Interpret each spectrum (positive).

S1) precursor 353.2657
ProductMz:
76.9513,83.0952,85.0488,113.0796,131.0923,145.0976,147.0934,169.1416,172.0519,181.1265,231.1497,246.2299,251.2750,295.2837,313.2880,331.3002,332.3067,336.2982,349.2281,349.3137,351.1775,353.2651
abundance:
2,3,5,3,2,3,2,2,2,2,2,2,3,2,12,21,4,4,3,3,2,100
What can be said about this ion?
Ion formula C19H38NaO4+; adduct and structure open. This ion alone may not settle the call. RT = 5.2 min

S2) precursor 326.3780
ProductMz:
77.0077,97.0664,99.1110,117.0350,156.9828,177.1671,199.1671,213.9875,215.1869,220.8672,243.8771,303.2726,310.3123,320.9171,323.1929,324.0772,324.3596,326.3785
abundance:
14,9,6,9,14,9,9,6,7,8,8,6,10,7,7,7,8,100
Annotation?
Tentative composition C22H48N+. A better scan would help confirm this. RT = 4.9 min

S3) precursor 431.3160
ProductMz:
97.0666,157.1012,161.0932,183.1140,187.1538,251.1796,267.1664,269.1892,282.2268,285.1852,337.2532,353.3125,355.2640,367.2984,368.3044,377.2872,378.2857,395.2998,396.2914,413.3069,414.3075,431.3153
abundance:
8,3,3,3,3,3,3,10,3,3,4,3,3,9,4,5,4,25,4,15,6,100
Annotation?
Ion formula C27H43O4+; adduct and structure open. RT = 4.4 min

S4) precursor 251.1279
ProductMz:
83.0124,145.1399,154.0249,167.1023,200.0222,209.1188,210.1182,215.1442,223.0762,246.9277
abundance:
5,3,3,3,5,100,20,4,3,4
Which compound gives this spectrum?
Ion formula C14H19O4+; adduct and structure open. A better scan would help confirm this. RT = 3.8 min

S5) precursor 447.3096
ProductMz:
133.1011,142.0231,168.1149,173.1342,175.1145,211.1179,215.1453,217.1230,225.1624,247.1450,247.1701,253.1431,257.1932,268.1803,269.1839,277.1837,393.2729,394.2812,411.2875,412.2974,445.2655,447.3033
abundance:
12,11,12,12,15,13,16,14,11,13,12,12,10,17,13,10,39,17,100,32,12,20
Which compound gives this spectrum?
Tentative composition C27H43O5+. (p = 0.84). RT = 3.9 min.
Assigned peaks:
- m/z 133.1011 C10H13+
- m/z 217.1230 C14H17O2+
- m/z 225.1624 C17H21+
- m/z 247.1701 C16H23O2+
- m/z 253.1431 C14H21O4+
- m/z 393.2729 C27H37O2+
- m/z 411.2875 C27H39O3+
- m/z 447.3033 precursor

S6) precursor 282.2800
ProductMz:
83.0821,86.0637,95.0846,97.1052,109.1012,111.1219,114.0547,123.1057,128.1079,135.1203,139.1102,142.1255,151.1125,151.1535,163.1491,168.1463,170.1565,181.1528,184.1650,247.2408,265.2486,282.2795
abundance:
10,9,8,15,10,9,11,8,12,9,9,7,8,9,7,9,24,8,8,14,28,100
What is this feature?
C18H36NO+; most likely C18H35NO as [M+H]+. No structure assigned. RT = 5.2 min

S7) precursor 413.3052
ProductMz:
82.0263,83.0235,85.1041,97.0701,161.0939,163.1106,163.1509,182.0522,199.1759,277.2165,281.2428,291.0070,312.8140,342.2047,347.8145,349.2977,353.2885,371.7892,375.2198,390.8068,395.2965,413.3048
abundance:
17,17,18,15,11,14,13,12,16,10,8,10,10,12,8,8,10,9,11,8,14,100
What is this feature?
Tentative composition C27H41O3+. RT = 5.0 min

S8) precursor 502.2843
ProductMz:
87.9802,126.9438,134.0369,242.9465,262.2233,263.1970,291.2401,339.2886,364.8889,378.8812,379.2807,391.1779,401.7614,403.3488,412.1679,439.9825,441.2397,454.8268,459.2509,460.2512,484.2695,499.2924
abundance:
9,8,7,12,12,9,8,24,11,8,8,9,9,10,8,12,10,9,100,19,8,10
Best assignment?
C23H46NNaO7P+; most likely C23H46NO7P as [M+Na]+. No structure assigned. Likely class: Glycerophospholipids. A better scan would help confirm this. (p = 0.90). RT = 4.4 min.
Assigned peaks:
- m/z 379.2807 C21H40NaO4+
- m/z 441.2397 C21H39NaO6P+
- m/z 459.2509 C21H41NaO7P+

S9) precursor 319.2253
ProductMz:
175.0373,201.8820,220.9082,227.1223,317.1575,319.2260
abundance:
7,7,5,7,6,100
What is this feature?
Tentative composition C20H31O3+. A better scan would help confirm this. RT = 4.7 min

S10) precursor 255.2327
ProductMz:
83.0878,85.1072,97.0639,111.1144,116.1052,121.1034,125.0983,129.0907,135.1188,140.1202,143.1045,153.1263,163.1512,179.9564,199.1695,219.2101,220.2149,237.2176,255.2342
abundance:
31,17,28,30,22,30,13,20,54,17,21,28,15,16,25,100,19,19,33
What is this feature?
C16H31O2+; most likely C16H30O2 as [M+H]+. No structure assigned. RT = 5.2 min

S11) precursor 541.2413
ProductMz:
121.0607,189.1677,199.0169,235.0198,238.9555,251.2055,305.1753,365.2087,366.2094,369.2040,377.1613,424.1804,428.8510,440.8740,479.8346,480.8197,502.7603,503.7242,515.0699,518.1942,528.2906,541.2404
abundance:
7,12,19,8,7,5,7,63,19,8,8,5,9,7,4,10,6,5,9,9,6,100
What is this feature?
Tentative composition C28H38NaO9+. (p = 0.65). RT = 4.3 min.
Assigned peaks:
- m/z 121.0607 C6H10NaO+
- m/z 235.0198 C9H8NaO6+
- m/z 305.1753 C18H25O4+
- m/z 377.1613 C20H25O7+
- m/z 541.2404 precursor

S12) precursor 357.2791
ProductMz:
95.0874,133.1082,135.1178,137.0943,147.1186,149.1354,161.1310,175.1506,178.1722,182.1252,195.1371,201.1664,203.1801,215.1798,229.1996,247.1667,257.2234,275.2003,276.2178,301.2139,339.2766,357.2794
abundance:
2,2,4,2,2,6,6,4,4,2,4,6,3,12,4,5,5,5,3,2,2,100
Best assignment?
Tentative composition C24H37O2+. RT = 4.1 min

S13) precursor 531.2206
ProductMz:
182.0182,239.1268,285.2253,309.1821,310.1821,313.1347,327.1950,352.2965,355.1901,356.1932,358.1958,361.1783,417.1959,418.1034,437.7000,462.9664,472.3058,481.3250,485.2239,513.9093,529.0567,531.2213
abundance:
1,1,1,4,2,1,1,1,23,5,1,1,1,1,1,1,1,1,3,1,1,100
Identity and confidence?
Tentative composition C26H36NaO10+. A better scan would help confirm this. (p = 0.79). RT = 3.8 min

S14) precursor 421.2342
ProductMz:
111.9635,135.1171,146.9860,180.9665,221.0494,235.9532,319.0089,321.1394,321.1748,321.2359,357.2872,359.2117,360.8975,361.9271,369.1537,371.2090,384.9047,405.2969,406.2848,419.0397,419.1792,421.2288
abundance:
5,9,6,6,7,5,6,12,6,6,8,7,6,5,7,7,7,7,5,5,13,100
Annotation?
Tentative composition C18H39NaO7P+. RT = 4.6 min

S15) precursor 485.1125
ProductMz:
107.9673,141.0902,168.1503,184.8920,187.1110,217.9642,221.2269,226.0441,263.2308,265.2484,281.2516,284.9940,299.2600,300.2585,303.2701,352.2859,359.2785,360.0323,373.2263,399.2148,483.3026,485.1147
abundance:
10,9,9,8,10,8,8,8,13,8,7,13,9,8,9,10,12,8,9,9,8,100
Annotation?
Tentative composition C23H21F3N2NaO3S+. This ion alone may not settle the call. RT = 5.1 min

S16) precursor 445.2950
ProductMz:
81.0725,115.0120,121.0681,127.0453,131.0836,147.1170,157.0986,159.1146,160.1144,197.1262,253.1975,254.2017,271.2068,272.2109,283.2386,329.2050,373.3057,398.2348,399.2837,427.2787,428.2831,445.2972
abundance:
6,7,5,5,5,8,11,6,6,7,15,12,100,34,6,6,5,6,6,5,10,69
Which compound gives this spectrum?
Tentative composition C27H41O5+. Likely class: Steroids and steroid derivatives. (p = 0.80). RT = 4.6 min.
Possible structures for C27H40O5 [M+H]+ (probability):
- CC12CCC3C(CC=C4CC(OC(=O)CCCCCCC(=O)O)CCC43C)C1CCC2=O (0.39)
- something else (0.61)
Assigned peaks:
- m/z 131.0836 C10H11+
- m/z 147.1170 C11H15+
- m/z 159.1146 C12H15+
- m/z 271.2068 C19H27O+
- m/z 283.2386 C21H31+
- m/z 373.3057 C25H41O2+
- m/z 399.2837 C26H39O3+
- m/z 427.2787 C27H39O4+
- m/z 445.2972 precursor

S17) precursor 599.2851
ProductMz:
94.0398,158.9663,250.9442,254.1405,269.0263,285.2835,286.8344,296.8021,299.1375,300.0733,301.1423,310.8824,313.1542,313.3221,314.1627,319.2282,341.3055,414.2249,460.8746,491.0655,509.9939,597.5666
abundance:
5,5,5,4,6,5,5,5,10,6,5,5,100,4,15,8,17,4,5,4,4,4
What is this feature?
C34H39N4O6+; most likely C34H38N4O6 as [M+H]+. No structure assigned. Likely class: Tetrapyrroles and derivatives. A better scan would help confirm this. (p = 0.87). RT = 4.7 min.
Possible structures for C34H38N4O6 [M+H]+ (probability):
- C=CC1=C(C)C(=O)NC1=Cc1[nH]c(C(C)c2[nH]c(C=C3NC(=O)C(C)=C3C=C)c(C)c2CCC(=O)O)c(CCC(=O)O)c1C (0.06)
- C=CC1=C(C)C(=Cc2[nH]c(Cc3[nH]c(C=C4NC(=O)C(C)=C4C=C)c(C)c3CCC(=O)O)c(CCC(=O)OC)c2C)NC1=O (0.04)
- C=CC1=C(C)C(=Cc2[nH]c(Cc3[nH]c(C=C4NC(=O)C(C)=C4C=C)c(C)c3CCC(=O)OC)c(CCC(=O)O)c2C)NC1=O (0.04)
- C=CC1=C(C)C(=O)NC1=Cc1[nH]c(Cc2[nH]c(C=C3NC(=O)C(C)=C3C=C)c(C)c2CCC(=O)OC)c(CCC(=O)O)c1C (0.03)
- something else (0.83)
Assigned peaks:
- m/z 94.0398 C4H4N3+
- m/z 299.1375 C17H19N2O3+
- m/z 300.0733 C18H10N3O2+
- m/z 314.1627 C21H20N3+
- m/z 414.2249 C24H32NO5+

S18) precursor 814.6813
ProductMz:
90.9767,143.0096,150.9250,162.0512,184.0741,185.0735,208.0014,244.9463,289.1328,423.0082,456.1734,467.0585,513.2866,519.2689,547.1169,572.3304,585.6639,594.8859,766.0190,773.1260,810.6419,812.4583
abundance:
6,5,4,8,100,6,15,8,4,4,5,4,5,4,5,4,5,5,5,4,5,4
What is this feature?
Probably SM 42:2;O2, C47H93N2O6P, as [M+H]+. What was isolated is the M+1 isotope of that ion. (p = 0.73). RT = 5.0 min

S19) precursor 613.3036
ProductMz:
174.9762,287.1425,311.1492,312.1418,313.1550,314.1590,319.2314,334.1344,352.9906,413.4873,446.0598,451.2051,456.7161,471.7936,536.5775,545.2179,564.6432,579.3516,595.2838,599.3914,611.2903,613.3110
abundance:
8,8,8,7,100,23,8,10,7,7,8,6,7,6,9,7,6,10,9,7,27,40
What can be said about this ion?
C35H41N4O6+; most likely C35H40N4O6 as [M+H]+. No structure assigned. A better scan would help confirm this. (p = 0.73). RT = 4.5 min.
Possible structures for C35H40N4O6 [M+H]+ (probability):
- C=CC1=C(C)C(=Cc2[nH]c(Cc3[nH]c(C=C4NC(=O)C(C)=C4C=C)c(C)c3CCC(=O)OC)c(CCC(=O)OC)c2C)NC1=O (0.32)
- C=CC1=C(C)C(=O)NC1=Cc1[nH]c(Cc2[nH]c(C=C3NC(=O)C(C)=C3C=C)c(C)c2CC(C)C(=O)O)c(CC(C)C(=O)O)c1C (0.03)
- something else (0.65)
Assigned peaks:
- m/z 287.1425 C21H19O+
- m/z 312.1418 C15H22NO6+
- m/z 334.1344 C23H16N3+
- m/z 595.2838 C35H39N4O5+

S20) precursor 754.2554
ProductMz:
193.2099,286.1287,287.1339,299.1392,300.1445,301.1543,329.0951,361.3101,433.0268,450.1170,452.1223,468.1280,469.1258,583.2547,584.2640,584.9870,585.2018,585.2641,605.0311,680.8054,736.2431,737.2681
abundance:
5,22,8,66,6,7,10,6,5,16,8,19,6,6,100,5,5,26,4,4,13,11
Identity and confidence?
Neutral losses: H2O to 736.2431. Ranked ion formulas (unconfirmed): C34H44NO18+ (89% of fragment height); C27H48NO23+ (89% of fragment height). The first would be C34H43NO18 as [M+H]+. Under C34H44NO18+: assigned ions: 736.2431 C34H42NO17+, 585.2641 C32H41O10+, 585.2018 C23H37O17+, 583.2547 C32H39O10+, 452.1223 C13H26NO16+, 329.0951 C25H13O+, 301.1543 C22H21O+, 299.1392 C22H19O+, 286.1287 C13H20NO6+. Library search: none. RT = 3.9 min

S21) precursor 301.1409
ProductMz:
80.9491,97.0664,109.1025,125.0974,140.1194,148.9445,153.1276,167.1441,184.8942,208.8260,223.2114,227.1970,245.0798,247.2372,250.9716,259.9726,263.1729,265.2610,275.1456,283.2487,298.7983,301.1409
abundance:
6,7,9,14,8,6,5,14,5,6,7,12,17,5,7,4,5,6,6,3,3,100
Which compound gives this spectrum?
Tentative composition C16H22NaO4+. A better scan would help confirm this. RT = 4.7 min

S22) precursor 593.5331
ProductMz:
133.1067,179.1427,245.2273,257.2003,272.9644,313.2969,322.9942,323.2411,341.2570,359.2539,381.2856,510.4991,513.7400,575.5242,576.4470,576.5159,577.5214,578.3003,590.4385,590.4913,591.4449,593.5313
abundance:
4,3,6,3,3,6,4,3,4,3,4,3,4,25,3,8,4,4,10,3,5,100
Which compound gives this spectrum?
Neutral losses: H2O to 575.5242. No formula scored well. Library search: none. RT = 5.3 min

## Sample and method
Organism: Homo sapiens
Instrument: maXis
Project: DrugMetabolism
Repository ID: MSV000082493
